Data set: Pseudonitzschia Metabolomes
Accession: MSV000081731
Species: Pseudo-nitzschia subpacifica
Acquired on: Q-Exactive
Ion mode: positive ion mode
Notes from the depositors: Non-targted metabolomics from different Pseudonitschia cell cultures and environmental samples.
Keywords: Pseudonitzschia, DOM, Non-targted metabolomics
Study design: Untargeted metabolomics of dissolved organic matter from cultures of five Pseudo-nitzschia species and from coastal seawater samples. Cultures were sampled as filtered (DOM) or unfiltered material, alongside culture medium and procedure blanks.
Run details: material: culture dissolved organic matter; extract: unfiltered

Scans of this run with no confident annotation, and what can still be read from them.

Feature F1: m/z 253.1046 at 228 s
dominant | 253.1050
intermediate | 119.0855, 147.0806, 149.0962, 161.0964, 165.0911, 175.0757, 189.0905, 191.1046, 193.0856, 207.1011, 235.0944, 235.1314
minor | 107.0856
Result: Ion formula probably C11H18NaO5+. Estimated probability 0.61.
Fragment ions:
m/z 107.0856 C8H11+ (loss of C3H7NaO5)
m/z 119.0855 C9H11+ (loss of C2H7NaO5)
m/z 147.0806 C10H11O+ (loss of CH7NaO4)
m/z 149.0962 C10H13O+ (loss of CH5NaO4)
m/z 161.0964 C11H13O+ (loss of H5NaO4)
m/z 165.0911 C10H13O2+ (loss of CH5NaO3)
m/z 175.0757 C11H11O2+ (loss of H7NaO3)
m/z 191.1046 C10H16NaO2+ (loss of CH2O3)
m/z 193.0856 C11H13O3+ (loss of H5NaO2)
m/z 235.0944 C11H16NaO4+ (loss of H2O)
m/z 253.1050 C11H18NaO5+ precursor

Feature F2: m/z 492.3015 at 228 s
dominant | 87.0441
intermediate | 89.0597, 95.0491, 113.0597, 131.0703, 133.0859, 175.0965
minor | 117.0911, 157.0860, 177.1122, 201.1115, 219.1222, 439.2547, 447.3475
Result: Tentatively OCCOCCOCCOCCOCCOOCCOCCOCCOCCOCCO or a related isomer (C20H42O12, [M+NH4]+). Class: Organooxygen compounds. Estimated probability 0.52.
Ranked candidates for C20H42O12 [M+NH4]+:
OCCOCCOCCOCCOCCOOCCOCCOCCOCCOCCO (20%)
other (80%)
Fragment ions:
m/z 87.0441 C4H7O2+
m/z 89.0597 C4H9O2+
m/z 95.0491 C6H7O+
m/z 113.0597 C6H9O2+
m/z 131.0703 C6H11O3+
m/z 133.0859 C6H13O3+
m/z 157.0860 C8H13O3+
m/z 175.0965 C8H15O4+
m/z 177.1122 C8H17O4+

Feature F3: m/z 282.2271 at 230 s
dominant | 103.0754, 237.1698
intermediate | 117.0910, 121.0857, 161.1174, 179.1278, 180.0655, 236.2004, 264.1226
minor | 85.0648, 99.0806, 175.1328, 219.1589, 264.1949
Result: C13H32NO5+; most likely C13H28O5 as [M+NH4]+. No structure assigned. Estimated probability 0.75.
Fragment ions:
m/z 85.0648 C5H9O+ (loss of C8H23NO4)
m/z 103.0754 C5H11O2+ (loss of C8H21NO3)
m/z 117.0910 C6H13O2+ (loss of C7H19NO3)
m/z 121.0857 C5H13O3+ (loss of C8H19NO2)
m/z 179.1278 C8H19O4+ (loss of C5H13NO)
m/z 219.1589 C11H23O4+ (loss of C2H9NO)
m/z 237.1698 C11H25O5+ (loss of C2H7N)

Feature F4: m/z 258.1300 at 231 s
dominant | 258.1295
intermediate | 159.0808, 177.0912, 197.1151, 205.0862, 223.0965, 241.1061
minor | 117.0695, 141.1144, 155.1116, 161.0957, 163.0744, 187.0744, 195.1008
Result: Fragments with one fitting formula: 117.0695 C9H9+.

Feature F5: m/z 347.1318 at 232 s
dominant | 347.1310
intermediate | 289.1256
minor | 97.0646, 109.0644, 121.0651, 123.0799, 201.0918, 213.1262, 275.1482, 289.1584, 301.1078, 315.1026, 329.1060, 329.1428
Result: Ion formula probably C13H24NaO9+. Estimated probability 0.65.
Ranked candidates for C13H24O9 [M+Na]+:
COC(=O)COCCOCCOCCOCCOCC(=O)O (46%)
other (54%)
Fragment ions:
m/z 289.1256 C11H22NaO7+ (loss of C2H2O2)
m/z 347.1310 C13H24NaO9+ precursor

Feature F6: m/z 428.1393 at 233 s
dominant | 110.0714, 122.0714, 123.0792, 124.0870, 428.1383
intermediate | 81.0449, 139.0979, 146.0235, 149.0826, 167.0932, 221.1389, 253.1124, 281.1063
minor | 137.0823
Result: Fragments with one fitting formula: 167.0932 C7H11N4O+, 149.0826 C7H9N4+, 139.0979 C6H11N4+, 124.0870 C6H10N3+, 122.0714 C6H8N3+, 110.0714 C5H8N3+, 81.0449 C4H5N2+. Possible markers: 110.0714 (histidine immonium).

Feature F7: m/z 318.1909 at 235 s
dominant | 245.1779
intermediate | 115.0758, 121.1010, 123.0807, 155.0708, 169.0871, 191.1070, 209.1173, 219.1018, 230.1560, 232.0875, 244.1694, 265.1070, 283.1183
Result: Ion formula C15H28NO6+; adduct and structure open. A better scan would help confirm this.

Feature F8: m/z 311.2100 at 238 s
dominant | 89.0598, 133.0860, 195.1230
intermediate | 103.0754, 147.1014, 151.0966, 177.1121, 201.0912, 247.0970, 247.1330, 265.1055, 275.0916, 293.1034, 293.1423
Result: Fragments with one fitting formula: 147.1014 C7H15O3+, 133.0860 C6H13O3+, 103.0754 C5H11O2+, 89.0598 C4H9O2+. Possible markers: 133.0860 (polyethylene glycol unit), 89.0598 (polyethylene glycol unit).

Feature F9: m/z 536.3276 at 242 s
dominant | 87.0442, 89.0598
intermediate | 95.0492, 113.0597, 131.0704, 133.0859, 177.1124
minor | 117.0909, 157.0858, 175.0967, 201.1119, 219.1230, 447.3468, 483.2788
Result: C22H50NO13+; most likely C22H46O13 as [M+NH4]+. No structure assigned. Class: Organooxygen compounds. Estimated probability 0.84.
Fragment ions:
m/z 87.0442 C4H7O2+
m/z 89.0598 C4H9O2+
m/z 95.0492 C6H7O+
m/z 113.0597 C6H9O2+
m/z 131.0704 C6H11O3+
m/z 133.0859 C6H13O3+
m/z 175.0967 C8H15O4+
m/z 177.1124 C8H17O4+

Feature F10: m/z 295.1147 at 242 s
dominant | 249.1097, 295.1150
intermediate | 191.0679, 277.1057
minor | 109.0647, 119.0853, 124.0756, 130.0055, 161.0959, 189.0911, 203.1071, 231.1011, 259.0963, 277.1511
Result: Ion formula probably C13H20NaO6+. Another ion of the same compound would help confirm this. Estimated probability 0.82.
Fragment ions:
m/z 191.0679 C9H12NaO3+ (loss of C4H8O3)
m/z 249.1097 C12H18NaO4+ (loss of CH2O2)
m/z 277.1057 C13H18NaO5+ (loss of H2O)
m/z 295.1150 C13H20NaO6+ precursor

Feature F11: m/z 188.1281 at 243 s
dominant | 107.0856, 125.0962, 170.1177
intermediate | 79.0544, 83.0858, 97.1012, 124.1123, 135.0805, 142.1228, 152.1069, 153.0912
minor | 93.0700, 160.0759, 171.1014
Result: [M+H]+ of C9H17NO3; best candidate, uncertain: 9-amino-9-oxononanoic acid, NC(=O)CCCCCCCC(=O)O. Estimated probability 0.53.
Ranked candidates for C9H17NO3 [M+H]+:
9-amino-9-oxononanoic acid, NC(=O)CCCCCCCC(=O)O (53%)
8-amino-7-oxononanoic acid, CC(N)C(=O)CCCCCC(=O)O (7%)
8-amino-2-methyl-8-oxooctanoic acid, CC(CCCCCC(N)=O)C(=O)O (5%)
other (35%)
Fragment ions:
m/z 79.0544 C6H7+ (loss of C3H11NO3)
m/z 83.0858 C6H11+ (loss of C3H7NO3)
m/z 93.0700 C7H9+ (loss of C2H9NO3)
m/z 97.1012 C7H13+ (loss of C2H5NO3)
m/z 107.0856 C8H11+ (loss of CH7NO3)
m/z 124.1123 C8H14N+ (loss of CH2O2 + H2O)
m/z 125.0962 C8H13O+ (loss of CH5NO2)
m/z 135.0805 C9H11O+ (loss of 2 H2O + NH3)
m/z 142.1228 C8H16NO+ (loss of CH2O2)
m/z 152.1069 C9H14NO+ (loss of 2 H2O)
m/z 153.0912 C9H13O2+ (loss of H2O + NH3)
m/z 170.1177 C9H16NO2+ (loss of H2O)
m/z 171.1014 C9H15O3+ (loss of NH3)

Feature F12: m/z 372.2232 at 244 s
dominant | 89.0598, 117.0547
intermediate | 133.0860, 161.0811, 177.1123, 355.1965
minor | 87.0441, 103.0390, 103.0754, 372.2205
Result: Likely COC(=O)COCCOCCOCCOCCOCCOCCO (C15H30O9, [M+NH4]+). Estimated probability 0.73.
Ranked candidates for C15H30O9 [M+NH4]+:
COC(=O)COCCOCCOCCOCCOCCOCCO (73%)
O=C(O)CCOCCOCCOCCOCCOCCOCCO (5%)
other (22%)
Fragment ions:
m/z 89.0598 C4H9O2+ (piece *CCOCCO)
m/z 103.0390 C4H7O3+
m/z 103.0754 C5H11O2+
m/z 117.0547 C5H9O3+
m/z 133.0860 C6H13O3+ (piece *CCOCCOCCO)
m/z 161.0811 C7H13O4+
m/z 177.1123 C8H17O4+ (piece *CCOCCOCCOCCO)
m/z 355.1965 C15H31O9+ (loss of NH3)
m/z 372.2205 C15H34NO9+ precursor

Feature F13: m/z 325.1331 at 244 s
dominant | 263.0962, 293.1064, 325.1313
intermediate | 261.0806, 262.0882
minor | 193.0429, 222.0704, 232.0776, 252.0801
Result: Likely metal adduct ion. Estimated probability 0.52.

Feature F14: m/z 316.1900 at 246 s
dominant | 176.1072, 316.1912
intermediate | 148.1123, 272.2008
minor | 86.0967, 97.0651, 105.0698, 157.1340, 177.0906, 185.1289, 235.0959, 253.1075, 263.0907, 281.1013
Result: Ion formula probably C19H26NO3+. Estimated probability 0.81.
Fragment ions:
m/z 148.1123 C10H14N+ (loss of C9H12O3)
m/z 176.1072 C11H14NO+ (loss of C8H12O2)
m/z 272.2008 C18H26NO+ (loss of CO2)
m/z 316.1912 C19H26NO3+ precursor

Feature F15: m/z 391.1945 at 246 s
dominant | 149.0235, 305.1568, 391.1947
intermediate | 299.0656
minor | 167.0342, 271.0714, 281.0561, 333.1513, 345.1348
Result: Ion formula probably C16H32NaO9+. Estimated probability 0.61.
Ranked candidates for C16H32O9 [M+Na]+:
O=C(O)CCCOCCOCCOCCOCCOCCOCCO (in silico) (13%)
other (87%)
Fragment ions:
m/z 149.0235 C8H5O3+
m/z 167.0342 C8H7O4+
m/z 305.1568 C12H26NaO7+ (loss of C4H6O2)
m/z 333.1513 C13H26NaO8+ (loss of C3H6O)
m/z 391.1947 C16H32NaO9+ precursor

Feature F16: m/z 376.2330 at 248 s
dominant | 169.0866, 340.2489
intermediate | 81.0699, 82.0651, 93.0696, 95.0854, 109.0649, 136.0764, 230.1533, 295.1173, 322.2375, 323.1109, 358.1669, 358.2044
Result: Ion formula probably C18H34NO7+. Estimated probability 0.84.
Fragment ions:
m/z 81.0699 C6H9+
m/z 82.0651 C5H8N+
m/z 93.0696 C7H9+
m/z 95.0854 C7H11+
m/z 109.0649 C7H9O+
m/z 136.0764 C8H10NO+
m/z 169.0866 C9H13O3+
m/z 230.1533 C15H20NO+ (loss of C3H14O6)

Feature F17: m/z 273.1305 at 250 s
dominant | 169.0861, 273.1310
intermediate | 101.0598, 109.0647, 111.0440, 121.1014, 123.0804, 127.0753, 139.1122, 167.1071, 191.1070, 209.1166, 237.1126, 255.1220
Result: Ion formula probably C11H22NaO6+. A better scan would help confirm this. Estimated probability 0.76.
Fragment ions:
m/z 101.0598 C5H9O2+ (loss of C6H13NaO4)
m/z 109.0647 C7H9O+ (loss of C4H13NaO5)
m/z 111.0440 C6H7O2+ (loss of C5H15NaO4)
m/z 121.1014 C9H13+ (loss of C2H9NaO6)
m/z 123.0804 C8H11O+ (loss of C3H11NaO5)
m/z 127.0753 C7H11O2+ (loss of C4H11NaO4)
m/z 139.1122 C9H15O+ (loss of C2H7NaO5)
m/z 167.1071 C10H15O2+ (loss of CH7NaO4)
m/z 169.0861 C9H13O3+ (loss of C2H9NaO3)
m/z 273.1310 C11H22NaO6+ precursor

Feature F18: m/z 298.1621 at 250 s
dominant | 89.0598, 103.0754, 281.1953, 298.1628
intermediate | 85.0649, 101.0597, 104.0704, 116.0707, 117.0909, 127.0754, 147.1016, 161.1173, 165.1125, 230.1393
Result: Ion formula probably C13H25NNaO5+. Another ion of the same compound would help confirm this. Estimated probability 0.72.
Fragment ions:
m/z 85.0649 C5H9O+
m/z 89.0598 C4H9O2+
m/z 101.0597 C5H9O2+ (loss of C8H16NNaO3)
m/z 103.0754 C5H11O2+ (loss of C8H14NNaO3)
m/z 104.0704 C4H10NO2+ (loss of C9H15NaO3)
m/z 116.0707 C5H10NO2+ (loss of C8H15NaO3)
m/z 117.0909 C6H13O2+ (loss of C7H12NNaO3)
m/z 127.0754 C7H11O2+ (loss of C6H14NNaO3)
m/z 147.1016 C7H15O3+ (loss of C6H10NNaO2)
m/z 161.1173 C8H17O3+ (loss of C5H8NNaO2)
m/z 165.1125 C7H17O4+ (loss of C6H8NNaO)
m/z 230.1393 C11H20NO4+ (loss of C2H5NaO)
m/z 298.1628 C13H25NNaO5+ precursor

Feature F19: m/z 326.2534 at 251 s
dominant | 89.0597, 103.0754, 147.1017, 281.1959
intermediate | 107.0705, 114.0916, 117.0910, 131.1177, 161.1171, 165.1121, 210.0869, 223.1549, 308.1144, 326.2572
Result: Ion formula probably C15H36NO6+. Estimated probability 0.59.
Fragment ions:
m/z 89.0597 C4H9O2+
m/z 103.0754 C5H11O2+
m/z 107.0705 C4H11O3+
m/z 117.0910 C6H13O2+
m/z 147.1017 C7H15O3+ (loss of C8H21NO3)
m/z 161.1171 C8H17O3+ (loss of C7H19NO3)
m/z 165.1121 C7H17O4+ (loss of C8H19NO2)
m/z 223.1549 C10H23O5+ (loss of C5H13NO)
m/z 281.1959 C13H29O6+ (loss of C2H7N)
m/z 326.2572 C15H36NO6+ precursor

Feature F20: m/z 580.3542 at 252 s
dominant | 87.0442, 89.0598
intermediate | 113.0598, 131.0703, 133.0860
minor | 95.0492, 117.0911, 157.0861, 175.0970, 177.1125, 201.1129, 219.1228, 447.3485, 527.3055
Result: Ion formula probably C24H54NO14+. Estimated probability 0.66.
Ranked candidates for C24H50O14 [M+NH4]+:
OCCOCCOCCOCCOCCOCCOCCOCCOCCOCCOCCOCCOO (20%)
OCCOCCOCCOCCOCCOCCOOCCOCCOCCOCCOCCOCCO (4%)
other (76%)
Fragment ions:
m/z 87.0442 C4H7O2+
m/z 89.0598 C4H9O2+
m/z 95.0492 C6H7O+
m/z 113.0598 C6H9O2+
m/z 131.0703 C6H11O3+
m/z 133.0860 C6H13O3+
m/z 157.0861 C8H13O3+
m/z 177.1125 C8H17O4+

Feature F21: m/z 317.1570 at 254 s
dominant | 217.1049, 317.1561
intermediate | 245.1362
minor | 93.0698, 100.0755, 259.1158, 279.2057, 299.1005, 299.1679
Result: C13H26NaO7+; most likely C13H26O7 as [M+Na]+. No structure assigned. Estimated probability 0.89.
Ranked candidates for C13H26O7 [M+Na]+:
CCOCCOCCOCCOCCOCCC(=O)O (22%)
CCOC(=O)CCOCCOCCOCCOCCO (4%)
other (74%)
Fragment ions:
m/z 217.1049 C8H18NaO5+ (loss of C5H8O2)
m/z 245.1362 C10H22NaO5+ (loss of C3H4O2)
m/z 317.1561 C13H26NaO7+ precursor

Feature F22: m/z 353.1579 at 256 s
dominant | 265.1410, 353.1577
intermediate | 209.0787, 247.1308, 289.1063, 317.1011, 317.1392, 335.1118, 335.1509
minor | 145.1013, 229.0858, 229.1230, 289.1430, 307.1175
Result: Ion formula probably C16H26NaO7+. Another ion of the same compound would help confirm this. Estimated probability 0.71.
Fragment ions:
m/z 145.1013 C11H13+
m/z 209.0787 C9H14NaO4+ (loss of C7H12O3)
m/z 229.0858 C14H13O3+ (loss of C2H13NaO4)
m/z 229.1230 C15H17O2+ (loss of CH9NaO5)
m/z 247.1308 C13H20NaO3+ (loss of C3H6O4)
m/z 265.1410 C13H22NaO4+ (loss of C3H4O3)
m/z 353.1577 C16H26NaO7+ precursor

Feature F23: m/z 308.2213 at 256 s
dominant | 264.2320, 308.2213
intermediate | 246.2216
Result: Ion formula probably C18H30NO3+. Another ion of the same compound would help confirm this. Estimated probability 0.59.
Fragment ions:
m/z 246.2216 C17H28N+ (loss of CH2O3)
m/z 264.2320 C17H30NO+ (loss of CO2)
m/z 308.2213 C18H30NO3+ precursor

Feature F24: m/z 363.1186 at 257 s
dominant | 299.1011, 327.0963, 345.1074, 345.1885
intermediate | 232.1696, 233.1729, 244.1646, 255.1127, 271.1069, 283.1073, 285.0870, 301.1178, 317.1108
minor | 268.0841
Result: C17H19N2O7+; most likely C17H18N2O7 as [M+H]+. No structure assigned. Estimated probability 0.80.
Fragment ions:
m/z 255.1127 C15H15N2O2+ (loss of C2H4O5)
m/z 283.1073 C16H15N2O3+ (loss of CH4O4)
m/z 285.0870 C15H13N2O4+ (loss of C2H6O3)
m/z 299.1011 C13H17NO7+•
m/z 301.1178 C16H17N2O4+ (loss of CH2O3)
m/z 345.1074 C17H17N2O6+ (loss of H2O)

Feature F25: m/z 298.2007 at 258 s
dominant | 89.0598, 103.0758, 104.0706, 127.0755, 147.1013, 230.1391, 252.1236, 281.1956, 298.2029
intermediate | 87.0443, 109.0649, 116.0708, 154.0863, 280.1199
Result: Ion formula probably C16H28NO4+. A better scan would help confirm this. Estimated probability 0.81.
Fragment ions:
m/z 87.0443 C4H7O2+
m/z 103.0758 C5H11O2+ (loss of C11H17NO2)
m/z 104.0706 C4H10NO2+ (loss of C12H18O2)
m/z 109.0649 C7H9O+ (loss of C9H19NO3)
m/z 116.0708 C5H10NO2+ (loss of C11H18O2)
m/z 127.0755 C7H11O2+ (loss of C9H17NO2)
m/z 147.1013 C7H15O3+ (loss of C9H13NO)
m/z 154.0863 C8H12NO2+ (loss of C8H16O2)
m/z 230.1391 C11H20NO4+ (loss of C5H8)
m/z 298.2029 C16H28NO4+ precursor

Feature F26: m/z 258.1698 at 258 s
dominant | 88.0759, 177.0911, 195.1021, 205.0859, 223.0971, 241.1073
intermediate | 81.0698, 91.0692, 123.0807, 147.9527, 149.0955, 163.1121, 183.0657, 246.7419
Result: Ion formula probably C13H24NO4+. A better scan would help confirm this. Estimated probability 0.80.
Fragment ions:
m/z 81.0698 C6H9+ (loss of C7H15NO4)
m/z 88.0759 C4H10NO+ (loss of C9H14O3)
m/z 123.0807 C8H11O+ (loss of C5H13NO3)
m/z 149.0955 C10H13O+ (loss of C3H11NO3)
m/z 163.1121 C11H15O+ (loss of C2H9NO3)
m/z 177.0911 C11H13O2+ (loss of C2H11NO2)
m/z 195.1021 C11H15O3+ (loss of C2H9NO)

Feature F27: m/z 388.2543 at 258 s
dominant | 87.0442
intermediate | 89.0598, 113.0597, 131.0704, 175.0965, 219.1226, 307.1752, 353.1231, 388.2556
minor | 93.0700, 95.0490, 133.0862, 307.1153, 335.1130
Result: [M+NH4]+ of C16H34O9; best candidate, uncertain: Octaethylene glycol, OCCOCCOCCOCCOCCOCCOCCOCCO. Estimated probability 0.58.
Ranked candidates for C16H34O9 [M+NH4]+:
Octaethylene glycol, OCCOCCOCCOCCOCCOCCOCCOCCO (58%)
other (42%)
Fragment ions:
m/z 87.0442 C4H7O2+
m/z 89.0598 C4H9O2+
m/z 113.0597 C6H9O2+
m/z 131.0704 C6H11O3+
m/z 175.0965 C8H15O4+
m/z 307.1752 C14H27O7+ (loss of C2H11NO2)
m/z 388.2556 C16H38NO9+ precursor

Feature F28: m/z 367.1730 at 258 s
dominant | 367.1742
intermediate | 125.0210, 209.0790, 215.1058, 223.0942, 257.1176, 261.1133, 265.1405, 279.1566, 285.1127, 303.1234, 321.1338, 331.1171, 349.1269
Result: Ion formula probably C17H28NaO7+. This spectrum alone may not be enough to confirm it. Estimated probability 0.51.
Fragment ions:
m/z 125.0210 C4H6NaO3+
m/z 209.0790 C9H14NaO4+ (loss of C8H14O3)
m/z 223.0942 C10H16NaO4+ (loss of C7H12O3)
m/z 257.1176 C16H17O3+ (loss of CH11NaO4)
m/z 261.1133 C15H17O4+ (loss of C2H11NaO3)
m/z 265.1405 C13H22NaO4+ (loss of C4H6O3)
m/z 279.1566 C14H24NaO4+ (loss of C3H4O3)
m/z 367.1742 C17H28NaO7+ precursor

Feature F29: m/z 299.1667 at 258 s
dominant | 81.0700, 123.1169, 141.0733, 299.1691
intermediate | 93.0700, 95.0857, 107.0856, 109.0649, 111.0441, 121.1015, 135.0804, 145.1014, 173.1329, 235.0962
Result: Candidate ion formulas, none certain: C16H27O3S+ (84% of fragment height). Fragments with one fitting formula: 135.0804 C9H11O+, 123.1169 C9H15+, 121.1015 C9H13+, 111.0441 C6H7O2+, 109.0649 C7H9O+, 107.0856 C8H11+, 95.0857 C7H11+, 93.0700 C7H9+, 81.0700 C6H9+.
